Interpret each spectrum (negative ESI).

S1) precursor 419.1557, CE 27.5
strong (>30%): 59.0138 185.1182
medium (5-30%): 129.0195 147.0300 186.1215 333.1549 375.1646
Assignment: Best ion formula, uncertain: C18H27O11-. Estimated probability 0.79.
Peak assignments: 185.1182 = C10H17O3-; 147.0300 = C5H7O5-; 129.0195 = C5H5O4-; 59.0138 = C2H3O2-

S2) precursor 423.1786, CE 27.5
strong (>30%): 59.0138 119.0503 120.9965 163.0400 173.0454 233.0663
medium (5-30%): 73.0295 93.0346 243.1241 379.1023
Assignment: Small ions: 93.0346 C6H5O-, 73.0295 C3H5O2-, 59.0138 C2H3O2-.

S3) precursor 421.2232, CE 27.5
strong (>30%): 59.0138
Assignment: Ion C23H33O7-, likely [M-H]- of C23H34O7; structure open. Estimated probability 0.89.
Peak assignments: 59.0138 = C2H3O2-

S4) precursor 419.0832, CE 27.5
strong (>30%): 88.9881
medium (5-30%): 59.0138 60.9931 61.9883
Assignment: Best ion formula, uncertain: C16H19O13-. Estimated probability 0.58.
Peak assignments: 88.9881 = C2HO4-; 60.9931 = CHO3-; 59.0138 = C2H3O2-

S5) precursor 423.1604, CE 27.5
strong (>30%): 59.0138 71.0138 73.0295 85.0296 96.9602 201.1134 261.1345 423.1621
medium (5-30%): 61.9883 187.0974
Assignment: Small ions: 85.0296 C4H5O2-, 73.0295 C3H5O2-, 71.0138 C3H3O2-, 59.0138 C2H3O2-. Candidate ion formulas, none certain: C20H27N2O6S- (90% of fragment height).

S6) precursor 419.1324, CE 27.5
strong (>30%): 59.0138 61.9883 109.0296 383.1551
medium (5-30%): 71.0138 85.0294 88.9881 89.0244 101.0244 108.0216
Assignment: Small ions: 109.0296 C6H5O2-, 101.0244 C4H5O3-, 89.0244 C3H5O3-, 85.0294 C4H5O2-, 71.0138 C3H3O2-, 59.0138 C2H3O2-.

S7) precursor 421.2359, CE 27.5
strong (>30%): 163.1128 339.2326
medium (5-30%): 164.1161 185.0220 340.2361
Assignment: Candidate ion formulas, none certain: C20H38O7P- (79% of fragment height). If right, neutral C20H39O7P, [M-H]-. Assuming C20H38O7P-: peaks explained: 339.2326 C16H36O5P-, 185.0220 C4H10O6P-, 163.1128 C11H15O-.

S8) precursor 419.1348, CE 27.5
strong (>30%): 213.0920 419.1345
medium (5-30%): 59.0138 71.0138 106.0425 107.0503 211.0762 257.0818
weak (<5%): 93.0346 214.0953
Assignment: Tentatively O=C(O)c1c(O)cccc1CCc1ccc(OC2OC(CO)C(O)C(O)C2O)cc1 or a related isomer (C21H24O9, [M-H]-). Class: Stilbenes. Estimated probability 0.64.
Peak assignments: 419.1345 = C21H23O9- (precursor); 257.0818 = C15H13O4- (loss of C6H10O5); 213.0920 = C14H13O2-; 211.0762 = C14H11O2-; 107.0503 = C7H7O-; 106.0425 = C7H6O-•; 93.0346 = C6H5O-; 71.0138 = C3H3O2-; 59.0138 = C2H3O2-
Chance of each structure for C21H24O9 [M-H]-: O=C(O)c1c(O)cccc1CCc1ccc(OC2OC(CO)C(O)C(O)C2O)cc1 0.64; none of these 0.36

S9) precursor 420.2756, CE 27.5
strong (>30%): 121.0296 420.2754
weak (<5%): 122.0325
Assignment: Best ion formula, uncertain: C24H38NO5-. Estimated probability 0.78.
Peak assignments: 420.2754 = C24H38NO5- (precursor); 121.0296 = C7H5O2-

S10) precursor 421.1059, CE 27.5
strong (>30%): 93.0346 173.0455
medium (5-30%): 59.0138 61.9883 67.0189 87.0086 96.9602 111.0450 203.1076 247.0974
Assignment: Small ions: 111.0450 C6H7O2-, 93.0346 C6H5O-, 87.0086 C3H3O3-, 67.0189 C4H3O-, 59.0138 C2H3O2-.

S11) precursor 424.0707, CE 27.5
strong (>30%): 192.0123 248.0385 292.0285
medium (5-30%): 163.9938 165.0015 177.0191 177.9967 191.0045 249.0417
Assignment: Losses from the precursor: C5H8O4 to 292.0285, C6H8O6 to 248.0385.

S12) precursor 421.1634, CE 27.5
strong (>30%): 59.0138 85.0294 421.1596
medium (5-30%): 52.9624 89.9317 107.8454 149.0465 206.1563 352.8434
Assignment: Small ions: 85.0294 C4H5O2-, 59.0138 C2H3O2-.

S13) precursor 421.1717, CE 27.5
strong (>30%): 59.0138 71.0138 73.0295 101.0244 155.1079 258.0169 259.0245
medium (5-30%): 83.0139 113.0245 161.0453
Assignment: Ion C18H29O11-, likely [M-H]- of C18H30O11; structure open. Estimated probability 0.84.
Peak assignments: 161.0453 = C6H9O5-; 155.1079 = C9H15O2-; 113.0245 = C5H5O3-; 101.0244 = C4H5O3-; 83.0139 = C4H3O2-; 73.0295 = C3H5O2-; 71.0138 = C3H3O2-; 59.0138 = C2H3O2-

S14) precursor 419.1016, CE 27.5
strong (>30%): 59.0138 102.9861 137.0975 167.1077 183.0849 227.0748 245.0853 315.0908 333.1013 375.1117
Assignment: Losses from the precursor: CO2 to 375.1117, C3H2O3 to 333.1013. Small ions: 137.0975 C9H13O-, 59.0138 C2H3O2-. Candidate ion formulas, none certain: C17H23O10S- (91% of fragment height).

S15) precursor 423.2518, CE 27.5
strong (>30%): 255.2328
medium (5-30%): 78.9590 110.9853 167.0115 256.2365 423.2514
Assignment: Tentatively CCCCCCCCCCCCCCCC(=O)OCC(O)COP(=O)(O)OC or a related isomer (C20H41O7P, [M-H]-). Class: Glycerophospholipids. Estimated probability 0.56.
Peak assignments: 423.2514 = C20H40O7P- (precursor); 255.2328 = C16H31O2- (loss of C4H9O5P); 167.0115 = C4H8O5P-; 110.9853 = CH4O4P-; 78.9590 = O3P-
Chance of each structure for C20H41O7P [M-H]-: CCCCCCCCCCCCCCCC(=O)OCC(O)COP(=O)(O)OC 0.56; CCCCCCCCCCCCCCCC(=O)OC(CO)COP(=O)(O)OC (in silico) 0.04; (2-methoxy-3-phosphonooxypropyl) hexadecanoate, CCCCCCCCCCCCCCCC(=O)OCC(COP(=O)(O)O)OC 0.04; none of these 0.36

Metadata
Species named by the depositors: Zanthoxylum armatum
Mass spectrometer: Q Exactive
Study: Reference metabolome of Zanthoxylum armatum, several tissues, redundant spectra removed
